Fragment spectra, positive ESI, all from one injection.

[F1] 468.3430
104.1063:100[C5H14NO+] 184.0727:22[C5H15NO4P+] 86.0957:13[C5H12N+] 468.3448:12[C23H51NO6P+ precursor] 124.9991:9[C2H6O4P+] 60.0803:5[C3H10N+] 57.0695:3 71.0850:3
Result: Likely the lipid LPC O-15:0 (C23H50NO6P, [M+H]+). RT = 799 s

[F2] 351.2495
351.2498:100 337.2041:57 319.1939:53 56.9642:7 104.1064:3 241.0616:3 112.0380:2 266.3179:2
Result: Best ion formula, uncertain: C19H36NaO4+. This ion alone may not settle the call. Much of the strong signal is not assigned to this ion. RT = 799 s

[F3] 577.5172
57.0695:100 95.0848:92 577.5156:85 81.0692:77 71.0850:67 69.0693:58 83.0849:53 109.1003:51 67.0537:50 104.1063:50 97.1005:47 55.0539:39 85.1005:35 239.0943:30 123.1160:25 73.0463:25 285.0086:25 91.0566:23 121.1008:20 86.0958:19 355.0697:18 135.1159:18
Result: Fragments with one fitting formula: 135.1159 C10H15+, 123.1160 C9H15+, 121.1008 C9H13+, 109.1003 C8H13+, 104.1063 C5H14NO+, 97.1005 C7H13+, 95.0848 C7H11+, 86.0958 C5H12N+, 85.1005 C6H13+, 83.0849 C6H11+, 81.0692 C6H9+, 71.0850 C5H11+, 69.0693 C5H9+, 67.0537 C5H7+, 57.0695 C4H9+, 55.0539 C4H7+. RT = 800 s

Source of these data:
Species: Homo sapiens
Acquired on: Orbitrap Fusion Lumos
Study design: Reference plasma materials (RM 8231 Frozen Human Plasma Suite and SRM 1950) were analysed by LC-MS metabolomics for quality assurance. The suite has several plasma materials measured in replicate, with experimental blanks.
Sample: extract: cold ethanol protein precipitation; material: plasma (NIST SRM 1950); method: C18 HSS T3, positive mode
Study: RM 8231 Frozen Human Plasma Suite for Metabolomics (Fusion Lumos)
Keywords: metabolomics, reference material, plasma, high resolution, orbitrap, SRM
